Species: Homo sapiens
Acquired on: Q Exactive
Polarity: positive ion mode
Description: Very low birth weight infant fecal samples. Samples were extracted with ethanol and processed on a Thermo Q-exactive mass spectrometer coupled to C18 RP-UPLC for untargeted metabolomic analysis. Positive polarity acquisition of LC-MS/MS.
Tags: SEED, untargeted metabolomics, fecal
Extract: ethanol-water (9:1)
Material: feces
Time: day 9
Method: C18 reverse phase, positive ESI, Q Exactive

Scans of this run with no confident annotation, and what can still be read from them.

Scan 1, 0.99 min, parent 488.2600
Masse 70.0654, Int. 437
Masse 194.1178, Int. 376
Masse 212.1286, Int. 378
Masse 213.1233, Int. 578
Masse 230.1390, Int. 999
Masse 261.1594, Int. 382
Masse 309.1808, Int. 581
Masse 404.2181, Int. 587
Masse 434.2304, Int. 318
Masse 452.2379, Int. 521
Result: C22H38N3O9+; most likely C22H37N3O9 as [M+H]+. No structure assigned. This scan alone may not settle the call. Estimated probability 0.78.
Peak formulas, by exact mass: 452.2379 C22H34N3O7+ | 434.2304 C22H32N3O6+ | 404.2181 C21H30N3O5+ | 309.1808 C16H25N2O4+ | 261.1594 C15H21N2O2+ | 230.1390 C11H20NO4+ | 213.1233 C10H17N2O3+ | 212.1286 C11H18NO3+ | 194.1178 C11H16NO2+ | 70.0654 C4H8N+

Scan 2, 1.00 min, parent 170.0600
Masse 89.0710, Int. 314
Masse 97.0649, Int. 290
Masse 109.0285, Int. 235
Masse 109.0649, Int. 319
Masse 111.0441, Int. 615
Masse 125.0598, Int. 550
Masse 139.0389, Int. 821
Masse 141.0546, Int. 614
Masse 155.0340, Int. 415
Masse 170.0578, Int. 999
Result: By mass alone: 89.0710 C3H9N2O+.

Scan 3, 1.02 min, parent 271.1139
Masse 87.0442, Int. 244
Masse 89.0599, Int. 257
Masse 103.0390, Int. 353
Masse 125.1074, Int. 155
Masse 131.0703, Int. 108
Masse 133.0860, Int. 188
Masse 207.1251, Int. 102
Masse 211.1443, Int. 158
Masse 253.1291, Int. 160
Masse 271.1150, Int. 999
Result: Likely magnesium adduct ion: MgC13H20O3Na+. Estimated probability 0.53.

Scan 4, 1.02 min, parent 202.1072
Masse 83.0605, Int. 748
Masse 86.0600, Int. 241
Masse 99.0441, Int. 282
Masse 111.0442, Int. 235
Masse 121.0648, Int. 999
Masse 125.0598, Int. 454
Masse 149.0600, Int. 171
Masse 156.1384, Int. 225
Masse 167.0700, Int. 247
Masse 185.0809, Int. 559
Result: The ion is C9H16NO4+. This scan alone may not settle the call. Estimated probability 0.97.
Peak formulas, by exact mass: 185.0809 C9H13O4+ | 167.0700 C9H11O3+ | 149.0600 C9H9O2+ | 125.0598 C7H9O2+ | 121.0648 C8H9O+ | 111.0442 C6H7O2+ | 99.0441 C5H7O2+

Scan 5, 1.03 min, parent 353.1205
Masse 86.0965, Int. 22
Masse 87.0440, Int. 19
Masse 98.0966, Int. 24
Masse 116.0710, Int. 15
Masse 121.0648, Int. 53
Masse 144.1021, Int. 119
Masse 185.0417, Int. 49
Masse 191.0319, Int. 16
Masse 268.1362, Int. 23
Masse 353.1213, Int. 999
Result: By mass alone: 116.0710 C5H10NO2+, 98.0966 C6H12N+, 87.0440 C4H7O2+, 86.0965 C5H12N+.

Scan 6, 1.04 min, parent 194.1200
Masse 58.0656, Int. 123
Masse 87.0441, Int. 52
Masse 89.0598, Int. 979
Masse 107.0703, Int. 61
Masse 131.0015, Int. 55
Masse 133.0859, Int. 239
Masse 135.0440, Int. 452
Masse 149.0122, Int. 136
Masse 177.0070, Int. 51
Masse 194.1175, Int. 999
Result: C11H16NO2+; most likely C11H15NO2 as [M+H]+. No structure assigned. Estimated probability 0.85.
Peak formulas, by exact mass: 194.1175 C11H16NO2+ precursor | 135.0440 C8H7O2+ | 87.0441 C4H7O2+ | 58.0656 C3H8N+

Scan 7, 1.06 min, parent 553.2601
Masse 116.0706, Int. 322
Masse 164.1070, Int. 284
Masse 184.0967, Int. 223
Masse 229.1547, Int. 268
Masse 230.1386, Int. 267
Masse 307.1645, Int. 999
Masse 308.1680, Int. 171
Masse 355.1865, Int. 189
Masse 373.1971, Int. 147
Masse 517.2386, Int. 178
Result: Mass differences fit 2 H2O to 517.2386, C6H12O6 to 373.1971, C12H20O10 to 229.1547. By mass alone: 116.0706 C5H10NO2+.

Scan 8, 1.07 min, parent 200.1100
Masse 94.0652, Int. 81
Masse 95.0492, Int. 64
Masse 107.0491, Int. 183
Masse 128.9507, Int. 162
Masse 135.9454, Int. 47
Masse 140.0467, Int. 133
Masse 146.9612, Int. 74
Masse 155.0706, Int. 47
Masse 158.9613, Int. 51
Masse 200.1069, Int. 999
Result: By mass alone: 94.0652 C6H8N+.

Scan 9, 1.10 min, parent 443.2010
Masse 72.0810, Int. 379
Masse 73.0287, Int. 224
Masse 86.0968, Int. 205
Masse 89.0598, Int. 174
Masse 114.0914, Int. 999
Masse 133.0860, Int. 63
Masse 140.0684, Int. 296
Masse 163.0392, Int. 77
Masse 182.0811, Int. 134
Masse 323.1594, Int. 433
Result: Ranked ion formulas (unconfirmed): C20H31N2O9+ (score 0.12, explains 89%). By mass alone: 89.0598 C4H9O2+, 86.0968 C5H12N+, 73.0287 C3H5O2+, 72.0810 C4H10N+.

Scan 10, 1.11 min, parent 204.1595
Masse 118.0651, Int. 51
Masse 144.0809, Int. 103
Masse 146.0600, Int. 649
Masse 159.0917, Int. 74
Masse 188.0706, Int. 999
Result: Tentative composition C10H22NO3+. This scan alone may not settle the call. Much of the strong signal is not assigned to this ion.

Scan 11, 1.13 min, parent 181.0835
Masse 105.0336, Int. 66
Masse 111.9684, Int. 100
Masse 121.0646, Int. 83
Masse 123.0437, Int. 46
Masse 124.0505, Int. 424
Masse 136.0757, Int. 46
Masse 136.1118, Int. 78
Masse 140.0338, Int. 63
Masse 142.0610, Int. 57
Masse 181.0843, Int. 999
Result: Tentative composition C8H14NaO3+. This scan alone may not settle the call. Estimated probability 0.87.
Peak formulas, by exact mass: 181.0843 C8H14NaO3+ precursor | 121.0646 C8H9O+

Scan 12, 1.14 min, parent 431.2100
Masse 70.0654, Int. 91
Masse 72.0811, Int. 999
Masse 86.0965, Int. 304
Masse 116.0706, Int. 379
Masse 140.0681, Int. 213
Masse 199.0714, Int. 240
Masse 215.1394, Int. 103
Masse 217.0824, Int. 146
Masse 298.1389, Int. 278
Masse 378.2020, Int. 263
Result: By mass alone: 116.0706 C5H10NO2+, 86.0965 C5H12N+, 72.0811 C4H10N+, 70.0654 C4H8N+.

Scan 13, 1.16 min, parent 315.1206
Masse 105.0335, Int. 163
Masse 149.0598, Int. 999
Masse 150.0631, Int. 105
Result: Likely Diethylene glycol dibenzoate, O=C(OCCOCCOC(=O)c1ccccc1)c1ccccc1 (C18H18O5, [M+H]+). Estimated probability 0.84.
Structure candidates for C18H18O5 [M+H]+, most likely first: 84% Diethylene glycol dibenzoate, O=C(OCCOCCOC(=O)c1ccccc1)c1ccccc1 | 16% none of these
Peak formulas, by exact mass: 149.0598 C9H9O2+ (*CCOC(=O)c1ccccc1) | 105.0335 C7H5O+ benzoyl

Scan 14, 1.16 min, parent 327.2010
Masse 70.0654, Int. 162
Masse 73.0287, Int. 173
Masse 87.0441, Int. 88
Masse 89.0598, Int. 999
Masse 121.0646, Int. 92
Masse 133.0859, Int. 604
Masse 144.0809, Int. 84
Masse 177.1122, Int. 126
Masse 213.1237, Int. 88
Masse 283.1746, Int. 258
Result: By mass alone: 89.0598 C4H9O2+, 87.0441 C4H7O2+, 73.0287 C3H5O2+, 70.0654 C4H8N+.

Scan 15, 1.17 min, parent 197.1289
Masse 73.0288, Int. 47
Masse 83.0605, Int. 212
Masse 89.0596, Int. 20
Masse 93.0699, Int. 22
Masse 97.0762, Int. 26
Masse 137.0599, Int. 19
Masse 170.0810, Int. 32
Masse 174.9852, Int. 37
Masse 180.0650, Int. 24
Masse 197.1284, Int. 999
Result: Tentative composition C10H17N2O2+. Possibly formed in the source. Estimated probability 0.56.
Peak formulas, by exact mass: 197.1284 C10H17N2O2+ precursor | 137.0599 C8H9O2+ | 97.0762 C5H9N2+ | 93.0699 C7H9+ | 83.0605 C4H7N2+ | 73.0288 C3H5O2+

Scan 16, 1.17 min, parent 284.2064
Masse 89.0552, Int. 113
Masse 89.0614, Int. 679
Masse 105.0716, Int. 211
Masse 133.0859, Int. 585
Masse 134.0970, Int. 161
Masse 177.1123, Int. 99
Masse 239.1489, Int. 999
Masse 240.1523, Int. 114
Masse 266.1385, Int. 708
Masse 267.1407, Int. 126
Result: The ion is C12H30NO6+. This scan alone may not settle the call. Much of the strong signal is not assigned to this ion.

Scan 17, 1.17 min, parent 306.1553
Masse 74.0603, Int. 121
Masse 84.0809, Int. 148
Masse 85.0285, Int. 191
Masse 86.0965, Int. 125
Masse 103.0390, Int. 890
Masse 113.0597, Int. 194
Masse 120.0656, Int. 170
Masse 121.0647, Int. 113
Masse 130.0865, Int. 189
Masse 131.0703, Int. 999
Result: Tentative composition C13H24NO7+. Estimated probability 0.51.
Peak formulas, by exact mass: 131.0703 C6H11O3+ | 130.0865 C6H12NO2+ | 121.0647 C8H9O+ | 120.0656 C4H10NO3+ | 113.0597 C6H9O2+ | 103.0390 C4H7O3+ | 86.0965 C5H12N+ | 85.0285 C4H5O2+ | 84.0809 C5H10N+ | 74.0603 C3H8NO+

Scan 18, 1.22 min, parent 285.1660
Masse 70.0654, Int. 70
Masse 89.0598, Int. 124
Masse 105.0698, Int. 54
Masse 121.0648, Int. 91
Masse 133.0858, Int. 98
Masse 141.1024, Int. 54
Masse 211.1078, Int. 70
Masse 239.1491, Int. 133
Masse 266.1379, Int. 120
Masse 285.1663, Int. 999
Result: By mass alone: 105.0698 C8H9+, 89.0598 C4H9O2+, 70.0654 C4H8N+.

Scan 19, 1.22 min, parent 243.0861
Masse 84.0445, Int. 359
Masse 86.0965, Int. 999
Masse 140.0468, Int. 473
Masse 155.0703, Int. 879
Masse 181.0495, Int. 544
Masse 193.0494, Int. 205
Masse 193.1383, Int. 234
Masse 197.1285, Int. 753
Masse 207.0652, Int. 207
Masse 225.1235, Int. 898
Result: Mass differences fit 2 H2O to 207.0652. By mass alone: 84.0445 C4H6NO+.

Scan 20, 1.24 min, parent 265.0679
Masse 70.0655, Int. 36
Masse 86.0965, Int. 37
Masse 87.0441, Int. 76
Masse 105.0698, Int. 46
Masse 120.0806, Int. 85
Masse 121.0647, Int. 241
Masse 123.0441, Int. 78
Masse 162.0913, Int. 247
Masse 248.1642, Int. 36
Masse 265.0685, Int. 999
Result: By mass alone: 105.0698 C8H9+, 87.0441 C4H7O2+, 86.0965 C5H12N+.

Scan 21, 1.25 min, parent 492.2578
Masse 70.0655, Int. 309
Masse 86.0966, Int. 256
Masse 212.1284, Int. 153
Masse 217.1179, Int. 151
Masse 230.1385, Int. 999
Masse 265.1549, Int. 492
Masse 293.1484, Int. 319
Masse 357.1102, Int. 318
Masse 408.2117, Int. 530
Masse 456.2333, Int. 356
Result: Tentative composition C21H38N3O10+. Estimated probability 0.54.
Peak formulas, by exact mass: 456.2333 C21H34N3O8+ | 408.2117 C20H30N3O6+ | 265.1549 C14H21N2O3+ | 230.1385 C11H20NO4+ | 217.1179 C9H17N2O4+ | 212.1284 C11H18NO3+ | 86.0966 C5H12N+ | 70.0655 C4H8N+

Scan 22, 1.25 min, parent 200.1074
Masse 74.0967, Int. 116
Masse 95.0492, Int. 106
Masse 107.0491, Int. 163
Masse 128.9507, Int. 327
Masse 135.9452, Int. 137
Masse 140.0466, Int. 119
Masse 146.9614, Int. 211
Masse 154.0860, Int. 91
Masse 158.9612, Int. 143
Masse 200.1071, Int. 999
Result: C13H14NO+; most likely C13H13NO as [M+H]+. No structure assigned.

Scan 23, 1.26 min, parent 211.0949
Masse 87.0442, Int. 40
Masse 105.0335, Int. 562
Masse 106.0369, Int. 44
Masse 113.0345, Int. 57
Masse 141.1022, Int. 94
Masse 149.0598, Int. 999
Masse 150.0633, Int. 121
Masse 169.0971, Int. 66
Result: Tentatively 2-(2-Hydroxyethoxy)ethyl benzoate, O=C(OCCOCCO)c1ccccc1 or a related isomer (C11H14O4, [M+H]+). Likely class: Benzene and substituted derivatives. Estimated probability 0.52.
Structure candidates for C11H14O4 [M+H]+, most likely first: 43% 2-(2-Hydroxyethoxy)ethyl benzoate, O=C(OCCOCCO)c1ccccc1 | 57% none of these
Peak formulas, by exact mass: 149.0598 C9H9O2+ | 105.0335 C7H5O+ | 87.0442 C4H7O2+

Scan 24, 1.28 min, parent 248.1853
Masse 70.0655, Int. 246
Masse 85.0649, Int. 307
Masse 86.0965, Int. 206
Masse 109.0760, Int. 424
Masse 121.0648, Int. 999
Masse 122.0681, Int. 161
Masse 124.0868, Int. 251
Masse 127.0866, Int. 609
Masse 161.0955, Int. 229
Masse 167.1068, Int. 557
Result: Tentative composition C12H26NO4+. Estimated probability 0.50.
Peak formulas, by exact mass: 167.1068 C10H15O2+ | 121.0648 C8H9O+ | 85.0649 C5H9O+

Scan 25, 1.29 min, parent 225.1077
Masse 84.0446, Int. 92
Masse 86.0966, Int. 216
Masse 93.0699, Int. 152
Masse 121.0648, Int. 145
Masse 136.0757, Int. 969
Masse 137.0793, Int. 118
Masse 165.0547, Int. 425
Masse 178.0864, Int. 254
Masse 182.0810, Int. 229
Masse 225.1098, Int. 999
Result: By mass alone: 86.0966 C5H12N+, 84.0446 C4H6NO+.

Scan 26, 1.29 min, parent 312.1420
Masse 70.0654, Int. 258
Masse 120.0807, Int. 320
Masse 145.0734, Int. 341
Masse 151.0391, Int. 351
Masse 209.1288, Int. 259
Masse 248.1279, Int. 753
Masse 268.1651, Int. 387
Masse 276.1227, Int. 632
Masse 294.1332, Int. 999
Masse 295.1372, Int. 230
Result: By mass alone: 120.0807 C8H10N+, 70.0654 C4H8N+.

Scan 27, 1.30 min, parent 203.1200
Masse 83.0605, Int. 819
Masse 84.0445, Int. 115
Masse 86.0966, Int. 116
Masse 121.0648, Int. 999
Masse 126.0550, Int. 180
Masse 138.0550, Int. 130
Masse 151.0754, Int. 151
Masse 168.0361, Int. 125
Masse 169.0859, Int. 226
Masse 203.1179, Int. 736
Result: C12H15N2O+; most likely C12H14N2O as [M+H]+. No structure assigned. Estimated probability 0.81.
Peak formulas, by exact mass: 203.1179 C12H15N2O+ precursor | 121.0648 C8H9O+ | 84.0445 C4H6NO+ | 83.0605 C4H7N2+

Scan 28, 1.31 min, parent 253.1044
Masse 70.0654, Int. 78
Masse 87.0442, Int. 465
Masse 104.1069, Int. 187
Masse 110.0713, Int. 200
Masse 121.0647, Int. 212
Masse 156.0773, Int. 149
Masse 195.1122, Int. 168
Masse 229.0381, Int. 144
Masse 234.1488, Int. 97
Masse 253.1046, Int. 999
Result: Ranked ion formulas (unconfirmed): C7H18N4O4P+ (score 0.17, explains 80%). By mass alone: 104.1069 C5H14NO+, 87.0442 C4H7O2+, 70.0654 C4H8N+.

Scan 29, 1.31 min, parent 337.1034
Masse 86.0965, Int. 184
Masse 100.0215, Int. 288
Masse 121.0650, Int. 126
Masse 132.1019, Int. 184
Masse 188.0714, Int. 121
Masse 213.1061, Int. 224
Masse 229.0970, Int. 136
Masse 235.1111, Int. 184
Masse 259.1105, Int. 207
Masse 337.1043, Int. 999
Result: By mass alone: 86.0965 C5H12N+.

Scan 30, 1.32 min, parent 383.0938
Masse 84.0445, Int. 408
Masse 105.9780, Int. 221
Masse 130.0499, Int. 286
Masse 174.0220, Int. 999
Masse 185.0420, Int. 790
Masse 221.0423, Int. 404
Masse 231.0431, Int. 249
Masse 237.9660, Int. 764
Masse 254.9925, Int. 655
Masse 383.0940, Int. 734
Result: The ion is C15H20NaO10+. This scan alone may not settle the call. Much of the strong signal is not assigned to this ion.

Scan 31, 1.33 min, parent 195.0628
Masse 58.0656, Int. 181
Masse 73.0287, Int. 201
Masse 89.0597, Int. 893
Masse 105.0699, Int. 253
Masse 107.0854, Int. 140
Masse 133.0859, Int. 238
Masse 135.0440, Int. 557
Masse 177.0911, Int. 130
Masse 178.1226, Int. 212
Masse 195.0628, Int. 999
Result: Tentative composition C8H12NaO4+. Estimated probability 0.79.
Peak formulas, by exact mass: 195.0628 C8H12NaO4+ precursor | 135.0440 C8H7O2+ | 89.0597 C4H9O2+ | 73.0287 C3H5O2+

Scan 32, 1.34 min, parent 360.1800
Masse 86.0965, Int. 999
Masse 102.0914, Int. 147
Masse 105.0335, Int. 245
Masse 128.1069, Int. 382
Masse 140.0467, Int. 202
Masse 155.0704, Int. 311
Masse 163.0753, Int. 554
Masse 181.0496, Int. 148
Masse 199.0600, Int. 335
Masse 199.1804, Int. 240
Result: Tentative composition C20H26NO5+. Estimated probability 0.53.
Peak formulas, by exact mass: 199.0600 C9H11O5+ | 181.0496 C9H9O4+ | 163.0753 C10H11O2+ | 155.0704 C8H11O3+ | 140.0467 C7H8O3+• | 128.1069 C7H14NO+ | 105.0335 C7H5O+ | 102.0914 C5H12NO+ | 86.0965 C5H12N+

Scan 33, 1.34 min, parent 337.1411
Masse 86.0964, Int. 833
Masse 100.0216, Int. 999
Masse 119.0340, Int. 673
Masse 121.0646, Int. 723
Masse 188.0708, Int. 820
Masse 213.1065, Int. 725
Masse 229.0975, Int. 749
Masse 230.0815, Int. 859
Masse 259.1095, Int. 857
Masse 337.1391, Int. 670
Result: Ranked ion formulas (unconfirmed): C13H25N2O6S+ (score 0.21, explains 85%). By mass alone: 86.0964 C5H12N+.

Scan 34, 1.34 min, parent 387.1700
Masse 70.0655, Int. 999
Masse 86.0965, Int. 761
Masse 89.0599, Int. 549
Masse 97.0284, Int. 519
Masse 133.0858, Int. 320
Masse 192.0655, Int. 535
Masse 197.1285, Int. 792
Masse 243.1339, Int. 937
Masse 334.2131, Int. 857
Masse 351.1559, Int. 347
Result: By mass alone: 89.0599 C4H9O2+, 86.0965 C5H12N+, 70.0655 C4H8N+.
